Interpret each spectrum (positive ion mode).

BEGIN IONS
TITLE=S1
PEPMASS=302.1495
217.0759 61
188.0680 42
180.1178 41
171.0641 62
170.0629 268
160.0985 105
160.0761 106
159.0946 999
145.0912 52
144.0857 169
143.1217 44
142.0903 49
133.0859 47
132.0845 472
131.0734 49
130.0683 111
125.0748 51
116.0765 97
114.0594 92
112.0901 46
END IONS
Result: Ion formula C16H20N3O3+; adduct and structure open. This scan alone may not settle the call. Much of the strong signal is not assigned to this ion. Observed at 2.7 min.

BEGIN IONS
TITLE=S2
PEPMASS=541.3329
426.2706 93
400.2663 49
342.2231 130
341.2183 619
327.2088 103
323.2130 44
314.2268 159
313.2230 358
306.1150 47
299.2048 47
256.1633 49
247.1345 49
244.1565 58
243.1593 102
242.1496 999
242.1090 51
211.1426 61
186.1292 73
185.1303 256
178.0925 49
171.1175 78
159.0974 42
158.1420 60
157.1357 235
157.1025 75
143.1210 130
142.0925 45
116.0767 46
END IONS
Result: Low-mass fragments fit 171.1175 C13H15+, 157.1025 C12H13+. Observed at 2.8 min.

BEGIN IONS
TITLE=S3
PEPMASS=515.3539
498.3457 57
497.3425 86
412.2557 80 C19H34N5O5+
384.2554 41
327.1687 68 C14H23N4O5+
301.2243 88 C14H29N4O3+
300.1936 40 C14H26N3O4+
299.2069 95 C9H27N6O5+
299.1703 40 C8H23N6O6+
285.1988 61
284.1968 500
265.1555 41 C14H21N2O3+
232.1678 92 C10H22N3O3+
216.1426 42
215.1407 512 C10H19N2O3+
214.1564 489 C10H20N3O2+
214.1194 109 C9H16N3O3+
200.1485 125
199.1454 999 C10H19N2O2+
197.1293 102 C10H17N2O2+
196.1457 124 C10H18N3O+
172.1546 50
171.1508 618 C9H19N2O+
171.1149 126 C8H15N2O2+
101.0766 70
END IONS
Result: Ion C24H47N6O6+, likely [M+H]+ of C24H46N6O6; structure open. (p = 0.86). Observed at 2.9 min.

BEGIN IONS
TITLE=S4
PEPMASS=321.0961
321.0960 95 precursor
303.0891 66 C16H15O6+
285.0755 186 C16H13O5+
259.0575 146
257.0798 53
245.0414 47
239.0779 52
219.0294 310 C11H7O5+
203.0752 92
198.1269 55
196.0869 51
194.0556 101
193.0517 999 C10H9O4+
191.0384 272
189.0835 97
189.0519 111
188.0725 136
176.0466 78
175.0409 355 C10H7O3+
163.0430 95
159.0959 85
148.0485 56
146.0790 65
146.0632 60
144.0815 55
133.0894 62
130.0677 48
117.0922 59
END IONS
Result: Tentative composition C16H17O7+. (p = 0.90). Observed at 3.0 min.

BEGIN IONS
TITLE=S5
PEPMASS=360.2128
323.1548 44
202.1260 59
201.1239 999 C9H17N2O3+
184.1043 75
183.1115 133
166.0880 42 C9H12NO2+
157.1049 50
156.1052 327
155.1187 44 C8H15N2O+
141.1055 158
138.0937 64
132.1060 69
END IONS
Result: Tentative composition C16H30N3O6+. (p = 0.82). Observed at 3.0 min.

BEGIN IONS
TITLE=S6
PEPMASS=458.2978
342.1964 81 C18H24N5O2+
341.2108 67 C17H29N2O5+
310.1779 59 C15H24N3O4+
246.1462 171 C10H20N3O4+
230.1225 115
229.1196 539 C10H17N2O4+
228.1369 999
213.1632 267
213.1258 67 C10H17N2O3+
211.1086 150 C10H15N2O3+
201.1261 67 C9H17N2O3+
200.1426 181
191.1102 61
189.1300 124
186.1707 74
185.1668 779 C10H21N2O+
183.1136 158 C9H15N2O2+
179.0917 82 C7H15O5+
171.1247 70 C7H15N4O+
159.0688 58
157.0612 70 C6H9N2O3+
145.0524 65 C7H5N4+
141.1055 70
132.0831 105
118.0880 201 C5H12NO2+
117.1051 75
116.0779 86
101.0775 185
END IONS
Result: Tentative composition C21H40N5O6+. (p = 0.60). Observed at 3.1 min.

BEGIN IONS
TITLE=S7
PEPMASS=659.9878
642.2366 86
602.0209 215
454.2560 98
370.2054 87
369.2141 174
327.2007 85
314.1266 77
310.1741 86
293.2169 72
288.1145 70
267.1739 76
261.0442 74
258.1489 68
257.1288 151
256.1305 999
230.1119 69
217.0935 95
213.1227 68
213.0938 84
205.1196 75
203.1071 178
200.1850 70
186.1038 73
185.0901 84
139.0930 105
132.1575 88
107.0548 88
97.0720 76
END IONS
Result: Unassigned. Observed at 3.1 min.

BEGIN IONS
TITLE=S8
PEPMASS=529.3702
512.3533 53
511.3582 61
412.2532 43
327.1645 73
314.2066 46 C10H28N5O6+
313.2239 43 C15H29N4O3+
301.2231 85 C14H29N4O3+
299.1695 48 C8H23N6O6+
285.2015 103
284.1955 553 C9H26N5O5+
246.1813 105
230.1557 48
229.1553 562 C11H21N2O3+
228.1714 523 C11H22N3O2+
214.1201 156 C9H16N3O3+
211.1454 139 C11H19N2O2+
210.1617 96 C11H20N3O+
200.1469 119
199.1456 999 C10H19N2O2+
172.1551 49
171.1513 523 C9H19N2O+
171.1176 56 C13H15+
101.0765 89
END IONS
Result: Ion C25H49N6O6+, likely [M+H]+ of C25H48N6O6; structure open. (p = 0.78). Observed at 3.2 min.

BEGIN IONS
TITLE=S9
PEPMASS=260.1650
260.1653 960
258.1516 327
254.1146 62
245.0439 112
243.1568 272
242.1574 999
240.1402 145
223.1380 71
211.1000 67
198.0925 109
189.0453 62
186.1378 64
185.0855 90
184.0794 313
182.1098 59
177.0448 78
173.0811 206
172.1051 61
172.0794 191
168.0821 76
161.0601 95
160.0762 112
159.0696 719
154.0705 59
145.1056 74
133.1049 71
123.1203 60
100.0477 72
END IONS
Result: Ion C16H22NO2+, likely [M+H]+ of C16H21NO2; structure open. Observed at 3.4 min.

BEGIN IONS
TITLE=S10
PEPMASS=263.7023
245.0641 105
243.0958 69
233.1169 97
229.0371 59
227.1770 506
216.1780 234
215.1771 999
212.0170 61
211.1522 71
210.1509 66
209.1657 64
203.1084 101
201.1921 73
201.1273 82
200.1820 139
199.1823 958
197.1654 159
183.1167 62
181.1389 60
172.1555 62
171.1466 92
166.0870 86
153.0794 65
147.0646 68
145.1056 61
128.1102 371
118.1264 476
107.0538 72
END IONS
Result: Unassigned. Observed at 3.7 min.

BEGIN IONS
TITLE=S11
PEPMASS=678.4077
502.3448 171
501.3416 562 C27H49O8+
390.2649 50
389.2608 177
388.2572 722
357.2174 184 C18H31NO6+•
276.1789 211
275.1749 999
248.1851 60
247.1810 522
228.1355 49
227.1799 85 C17H23+
210.1523 160
142.0870 52
101.1234 42
100.1175 619
END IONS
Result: Tentative composition C33H60NO13+. The call may need more than this one scan. (p = 0.53). Observed at 4.0 min.

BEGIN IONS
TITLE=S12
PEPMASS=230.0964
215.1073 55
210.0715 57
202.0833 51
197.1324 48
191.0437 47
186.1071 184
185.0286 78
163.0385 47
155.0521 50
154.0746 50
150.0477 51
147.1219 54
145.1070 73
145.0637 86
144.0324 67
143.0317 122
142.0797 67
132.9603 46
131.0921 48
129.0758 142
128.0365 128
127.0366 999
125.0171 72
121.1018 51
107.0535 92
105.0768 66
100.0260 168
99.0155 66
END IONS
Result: Tentative composition C9H16N3O2S+. Observed at 4.1 min.

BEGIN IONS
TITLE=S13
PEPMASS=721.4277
719.4660 98
719.4221 69
718.4681 144
718.4250 65
517.3391 115
502.3470 290
501.3430 858
501.2798 92
404.2446 62
402.2762 58
389.2656 172
388.2587 825
374.2459 64 C21H32N3O3+
360.2668 50 C21H34N3O2+
357.2137 188
334.1692 183
291.1640 57
276.1745 178 C20H22N+
275.1753 999
248.1850 150
247.1807 502
228.1783 57
227.1758 118 C12H23N2O2+
221.0925 51 C11H13N2O3+
211.1502 57 C16H19+
210.1497 100 C12H20NO2+
200.1465 49
100.1176 353
END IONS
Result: Tentative composition C39H57N6O7+. (p = 0.53). Observed at 4.3 min.

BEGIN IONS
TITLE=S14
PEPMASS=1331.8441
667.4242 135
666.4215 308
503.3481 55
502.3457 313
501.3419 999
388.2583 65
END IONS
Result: Tentative composition C74H111N10O12+. Another ion of the same compound would help confirm this. (p = 0.72). Observed at 4.5 min.

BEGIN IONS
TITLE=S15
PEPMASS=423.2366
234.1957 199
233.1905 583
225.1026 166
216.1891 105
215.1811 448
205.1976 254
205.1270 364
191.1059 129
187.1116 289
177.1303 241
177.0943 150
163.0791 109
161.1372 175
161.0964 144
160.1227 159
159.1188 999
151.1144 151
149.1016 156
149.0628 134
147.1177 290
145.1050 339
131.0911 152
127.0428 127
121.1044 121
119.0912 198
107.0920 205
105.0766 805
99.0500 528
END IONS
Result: Ion formula C23H35O7+; adduct and structure open. Observed at 4.6 min.

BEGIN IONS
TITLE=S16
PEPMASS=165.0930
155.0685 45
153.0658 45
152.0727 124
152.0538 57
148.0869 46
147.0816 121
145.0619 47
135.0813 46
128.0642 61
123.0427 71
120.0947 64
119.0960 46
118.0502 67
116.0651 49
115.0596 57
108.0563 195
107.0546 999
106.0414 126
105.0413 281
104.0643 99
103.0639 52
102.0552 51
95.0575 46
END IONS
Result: Not annotated. Observed at 4.6 min.

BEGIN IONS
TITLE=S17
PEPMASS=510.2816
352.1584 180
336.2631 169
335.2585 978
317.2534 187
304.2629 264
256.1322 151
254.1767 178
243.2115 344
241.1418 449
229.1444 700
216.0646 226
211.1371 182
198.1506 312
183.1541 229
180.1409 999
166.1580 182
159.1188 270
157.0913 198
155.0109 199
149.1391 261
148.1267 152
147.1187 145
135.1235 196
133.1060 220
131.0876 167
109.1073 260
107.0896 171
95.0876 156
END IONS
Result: Low-mass fragments fit 159.1188 C12H15+, 147.1187 C11H15+. Observed at 5.0 min.

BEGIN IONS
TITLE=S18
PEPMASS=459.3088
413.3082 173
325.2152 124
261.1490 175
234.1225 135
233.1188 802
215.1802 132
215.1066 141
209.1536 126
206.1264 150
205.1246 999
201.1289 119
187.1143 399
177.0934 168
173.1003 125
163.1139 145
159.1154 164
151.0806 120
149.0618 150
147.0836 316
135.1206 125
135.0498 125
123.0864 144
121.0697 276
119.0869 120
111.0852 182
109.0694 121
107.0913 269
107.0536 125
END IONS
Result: Tentative composition C28H43O5+. Observed at 5.1 min.

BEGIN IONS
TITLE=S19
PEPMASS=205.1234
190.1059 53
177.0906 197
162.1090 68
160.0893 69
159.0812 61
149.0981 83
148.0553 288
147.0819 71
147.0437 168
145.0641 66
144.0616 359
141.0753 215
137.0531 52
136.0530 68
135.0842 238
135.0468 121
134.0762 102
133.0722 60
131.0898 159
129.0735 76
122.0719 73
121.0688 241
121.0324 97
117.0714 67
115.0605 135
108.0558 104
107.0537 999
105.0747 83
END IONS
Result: Tentative composition C13H17O2+. The call may need more than this one scan. Much of the strong signal is not assigned to this ion. Observed at 5.2 min.

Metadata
Source: Trachymyrmex septentrionalis fungus garden with Trichoderma
MS platform: impact
Material: fungus garden
Treatment: Trichoderma sp. JKS1921
Extract: dichloromethane-methanol 2:1
Dataset: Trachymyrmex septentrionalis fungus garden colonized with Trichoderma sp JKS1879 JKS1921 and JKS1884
Keywords: Fungus garden, Trichoderma
Repository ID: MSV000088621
